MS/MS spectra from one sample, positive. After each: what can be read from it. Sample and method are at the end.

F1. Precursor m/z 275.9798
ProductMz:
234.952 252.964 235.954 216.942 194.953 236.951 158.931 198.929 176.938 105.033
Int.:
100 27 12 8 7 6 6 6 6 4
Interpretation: Reads as inorganic or metal-containing ion. (p = 0.80). RT 5.0 min.

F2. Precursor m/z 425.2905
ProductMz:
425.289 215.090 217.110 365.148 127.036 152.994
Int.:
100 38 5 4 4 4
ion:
[C22H42NaO6+ (precursor)] - [C10H17O5+] - [C4H8NaO3+] -
Interpretation: C22H42NaO6+; most likely C22H42O6 as [M+Na]+. No structure assigned. A better scan would help confirm this. (p = 0.70). RT 5.8 min.

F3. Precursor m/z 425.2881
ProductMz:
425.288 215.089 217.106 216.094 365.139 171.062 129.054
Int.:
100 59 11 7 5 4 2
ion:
[C22H42NaO6+ (precursor)] - - - - [C6H12NaO4+] -
Interpretation: C22H42NaO6+; most likely C22H42O6 as [M+Na]+. No structure assigned. (p = 0.75). RT 5.9 min.

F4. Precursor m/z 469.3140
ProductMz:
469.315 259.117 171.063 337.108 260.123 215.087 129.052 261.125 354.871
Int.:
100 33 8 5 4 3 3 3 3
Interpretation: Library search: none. Candidate ion formulas, none certain: C24H46NaO7+ (73% of fragment height). RT 5.9 min.

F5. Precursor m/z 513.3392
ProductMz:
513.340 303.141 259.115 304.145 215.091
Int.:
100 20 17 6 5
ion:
[C26H50NaO8+ (precursor)] [C12H24NaO7+] - - -
Interpretation: C26H50NaO8+; most likely C26H50O8 as [M+Na]+. No structure assigned. A better scan would help confirm this. (p = 0.71). RT 5.9 min.

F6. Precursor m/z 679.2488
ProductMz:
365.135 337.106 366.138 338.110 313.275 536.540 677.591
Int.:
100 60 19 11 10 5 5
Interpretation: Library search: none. Candidate ion formulas, none certain: C29H43O18+ (87% of fragment height). RT 8.3 min.

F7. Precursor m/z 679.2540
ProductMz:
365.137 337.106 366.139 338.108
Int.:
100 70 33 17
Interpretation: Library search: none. Candidate ion formulas, none certain: C40H39O10+ (94% of fragment height). RT 8.9 min.

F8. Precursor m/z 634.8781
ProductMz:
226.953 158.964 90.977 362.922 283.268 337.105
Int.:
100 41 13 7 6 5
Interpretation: Reads as inorganic or metal-containing ion. (p = 0.80). RT 9.7 min.

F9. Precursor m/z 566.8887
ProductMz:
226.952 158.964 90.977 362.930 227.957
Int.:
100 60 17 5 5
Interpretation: Reads as inorganic or metal-containing ion. (p = 0.80). RT 9.9 min.

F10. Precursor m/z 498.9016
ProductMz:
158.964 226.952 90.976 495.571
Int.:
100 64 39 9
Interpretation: Likely salt cluster ion: C7H3O10F6Na6+. (p = 0.96). RT 10.0 min.

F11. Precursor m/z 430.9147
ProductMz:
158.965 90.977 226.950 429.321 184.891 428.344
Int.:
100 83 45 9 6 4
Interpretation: Likely salt cluster ion: C6H6O12Na7+. (p = 0.84). RT 10.1 min.

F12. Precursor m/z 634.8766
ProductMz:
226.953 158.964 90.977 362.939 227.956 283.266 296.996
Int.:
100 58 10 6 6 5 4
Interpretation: Reads as inorganic or metal-containing ion. (p = 0.80). RT 10.3 min.

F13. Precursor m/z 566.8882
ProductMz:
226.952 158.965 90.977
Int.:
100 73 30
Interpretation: Reads as inorganic or metal-containing ion. (p = 0.80). RT 10.4 min.

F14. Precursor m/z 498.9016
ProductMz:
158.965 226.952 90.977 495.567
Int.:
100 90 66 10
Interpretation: Likely salt cluster ion: C7H3O10F6Na6+. (p = 0.96). RT 10.5 min.

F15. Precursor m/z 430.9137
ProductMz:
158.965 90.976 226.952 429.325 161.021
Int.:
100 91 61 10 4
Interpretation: Reads as inorganic or metal-containing ion. (p = 0.80). RT 10.6 min.

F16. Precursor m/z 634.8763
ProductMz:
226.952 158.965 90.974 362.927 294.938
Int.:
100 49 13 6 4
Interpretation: Reads as inorganic or metal-containing ion. (p = 0.80). RT 10.8 min.

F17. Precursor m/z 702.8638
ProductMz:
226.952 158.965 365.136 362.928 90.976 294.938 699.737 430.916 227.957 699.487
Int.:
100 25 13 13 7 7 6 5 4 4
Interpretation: Likely salt cluster ion: C7H14O21P2Na9+. (p = 0.82). RT 10.9 min.

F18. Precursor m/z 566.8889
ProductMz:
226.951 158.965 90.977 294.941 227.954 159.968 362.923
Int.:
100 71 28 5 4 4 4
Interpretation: Reads as inorganic or metal-containing ion. (p = 0.80). RT 10.9 min.

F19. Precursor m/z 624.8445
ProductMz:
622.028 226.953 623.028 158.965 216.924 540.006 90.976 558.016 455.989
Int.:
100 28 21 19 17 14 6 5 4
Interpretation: Reads as inorganic or metal-containing ion. A better scan would help confirm this. (p = 0.61). RT 11.0 min.

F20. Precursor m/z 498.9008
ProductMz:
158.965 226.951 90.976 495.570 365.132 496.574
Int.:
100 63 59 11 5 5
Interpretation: Likely salt cluster ion: C7H3O10F6Na6+. (p = 0.96). RT 11.0 min.

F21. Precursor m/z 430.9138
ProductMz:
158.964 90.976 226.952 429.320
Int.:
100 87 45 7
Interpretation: Reads as inorganic or metal-containing ion. (p = 0.80). RT 11.1 min.

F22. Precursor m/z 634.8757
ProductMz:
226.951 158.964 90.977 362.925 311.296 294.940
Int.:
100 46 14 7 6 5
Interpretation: Reads as inorganic or metal-containing ion. (p = 0.80). RT 11.3 min.

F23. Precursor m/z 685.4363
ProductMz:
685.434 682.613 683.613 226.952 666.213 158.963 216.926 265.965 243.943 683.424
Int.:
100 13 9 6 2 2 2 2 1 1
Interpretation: Ion formula C42H63NaO4P+; adduct and structure open. Another ion of the same compound would help confirm this. RT 11.3 min.

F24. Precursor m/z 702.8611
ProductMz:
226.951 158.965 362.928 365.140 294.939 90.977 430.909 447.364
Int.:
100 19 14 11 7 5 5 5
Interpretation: Likely salt cluster ion: C7H14O21P2Na9+. (p = 0.82). RT 11.4 min.

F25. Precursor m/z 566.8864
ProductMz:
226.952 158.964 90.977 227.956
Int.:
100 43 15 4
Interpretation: Reads as inorganic or metal-containing ion. (p = 0.80). RT 11.5 min.

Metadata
Mass spectrometer: impact
Method: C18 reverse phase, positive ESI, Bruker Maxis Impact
Run type: blank
Title: SEED Grants - - Fecal
Keywords: GNPS, SEED Grants, Metabolomics, Fecal
Accession: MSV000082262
